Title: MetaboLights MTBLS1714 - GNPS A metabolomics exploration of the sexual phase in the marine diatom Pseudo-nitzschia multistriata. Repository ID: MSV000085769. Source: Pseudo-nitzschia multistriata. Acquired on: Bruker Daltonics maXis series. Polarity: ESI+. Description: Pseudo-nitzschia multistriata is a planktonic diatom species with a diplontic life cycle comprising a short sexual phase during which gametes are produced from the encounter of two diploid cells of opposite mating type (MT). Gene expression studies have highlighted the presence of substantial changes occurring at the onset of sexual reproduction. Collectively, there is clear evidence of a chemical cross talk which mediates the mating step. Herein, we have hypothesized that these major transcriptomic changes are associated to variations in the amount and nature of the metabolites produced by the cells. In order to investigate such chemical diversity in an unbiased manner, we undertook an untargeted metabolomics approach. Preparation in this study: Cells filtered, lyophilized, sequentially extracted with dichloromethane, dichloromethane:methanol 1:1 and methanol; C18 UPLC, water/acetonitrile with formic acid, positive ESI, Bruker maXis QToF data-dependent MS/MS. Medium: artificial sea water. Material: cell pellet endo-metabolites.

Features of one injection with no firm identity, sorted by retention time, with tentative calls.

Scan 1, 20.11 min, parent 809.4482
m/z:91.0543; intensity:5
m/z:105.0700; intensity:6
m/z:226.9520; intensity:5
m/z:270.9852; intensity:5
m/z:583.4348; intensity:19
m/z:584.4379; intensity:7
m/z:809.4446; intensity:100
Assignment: Small ions: 105.0700 C8H9+, 91.0543 C7H7+.

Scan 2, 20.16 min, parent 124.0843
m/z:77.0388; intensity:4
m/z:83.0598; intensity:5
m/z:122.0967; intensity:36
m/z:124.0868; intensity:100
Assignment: C6H10N3+; most likely C6H9N3 as [M+H]+. No structure assigned.

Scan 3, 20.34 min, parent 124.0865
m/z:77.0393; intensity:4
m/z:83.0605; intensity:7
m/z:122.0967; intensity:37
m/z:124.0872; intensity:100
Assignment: C6H10N3+; most likely C6H9N3 as [M+H]+. No structure assigned.

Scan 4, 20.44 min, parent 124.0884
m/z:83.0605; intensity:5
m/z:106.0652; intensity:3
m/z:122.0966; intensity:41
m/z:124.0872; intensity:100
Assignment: C6H10N3+; most likely C6H9N3 as [M+H]+. No structure assigned.

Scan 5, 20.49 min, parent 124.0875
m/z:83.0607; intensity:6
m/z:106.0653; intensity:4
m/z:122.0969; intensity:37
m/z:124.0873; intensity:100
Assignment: C6H10N3+; most likely C6H9N3 as [M+H]+. No structure assigned.

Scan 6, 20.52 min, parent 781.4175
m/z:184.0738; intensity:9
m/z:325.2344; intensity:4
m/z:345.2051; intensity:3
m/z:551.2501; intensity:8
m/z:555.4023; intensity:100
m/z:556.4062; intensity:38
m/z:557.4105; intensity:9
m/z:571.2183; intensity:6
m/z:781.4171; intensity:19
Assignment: Best ion formula, uncertain: C44H61O12+. Another ion of the same compound would help confirm this. Estimated probability 0.71.

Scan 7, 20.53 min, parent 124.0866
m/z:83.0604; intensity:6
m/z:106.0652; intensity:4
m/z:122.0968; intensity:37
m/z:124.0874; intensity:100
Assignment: Ion formula C6H10N3+; adduct and structure open. A better scan would help confirm this.

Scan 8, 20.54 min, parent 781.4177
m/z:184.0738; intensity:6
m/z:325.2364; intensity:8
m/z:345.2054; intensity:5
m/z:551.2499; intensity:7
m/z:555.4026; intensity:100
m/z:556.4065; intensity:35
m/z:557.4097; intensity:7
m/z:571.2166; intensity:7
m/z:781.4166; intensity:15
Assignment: Best ion formula, uncertain: C44H61O12+. Another ion of the same compound would help confirm this. Estimated probability 0.72.

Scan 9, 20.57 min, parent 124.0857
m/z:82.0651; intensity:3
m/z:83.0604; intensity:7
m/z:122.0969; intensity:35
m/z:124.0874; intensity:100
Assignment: C6H10N3+; most likely C6H9N3 as [M+H]+. No structure assigned.

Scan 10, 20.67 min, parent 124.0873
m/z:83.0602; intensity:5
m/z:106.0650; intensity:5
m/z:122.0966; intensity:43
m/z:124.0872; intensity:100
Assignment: Best ion formula, uncertain: C6H10N3+. A better scan would help confirm this.

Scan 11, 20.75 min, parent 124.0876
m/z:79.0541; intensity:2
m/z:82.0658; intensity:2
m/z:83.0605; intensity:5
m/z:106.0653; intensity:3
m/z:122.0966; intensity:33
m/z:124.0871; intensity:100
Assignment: Best ion formula, uncertain: C6H10N3+.

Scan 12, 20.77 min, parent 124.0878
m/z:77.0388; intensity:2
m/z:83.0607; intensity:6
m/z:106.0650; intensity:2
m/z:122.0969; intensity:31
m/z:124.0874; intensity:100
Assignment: Best ion formula, uncertain: C6H10N3+.

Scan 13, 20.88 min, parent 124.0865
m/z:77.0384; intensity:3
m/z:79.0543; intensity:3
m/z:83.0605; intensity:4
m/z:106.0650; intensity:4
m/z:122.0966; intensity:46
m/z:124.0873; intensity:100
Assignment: Best ion formula, uncertain: C6H10N3+. A better scan would help confirm this.

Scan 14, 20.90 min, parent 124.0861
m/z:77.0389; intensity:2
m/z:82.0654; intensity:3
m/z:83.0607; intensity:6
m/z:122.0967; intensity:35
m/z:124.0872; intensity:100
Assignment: C6H10N3+; most likely C6H9N3 as [M+H]+. No structure assigned.

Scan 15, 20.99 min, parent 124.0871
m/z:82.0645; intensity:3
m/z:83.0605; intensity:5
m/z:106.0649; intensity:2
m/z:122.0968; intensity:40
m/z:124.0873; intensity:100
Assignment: C6H10N3+; most likely C6H9N3 as [M+H]+. No structure assigned.
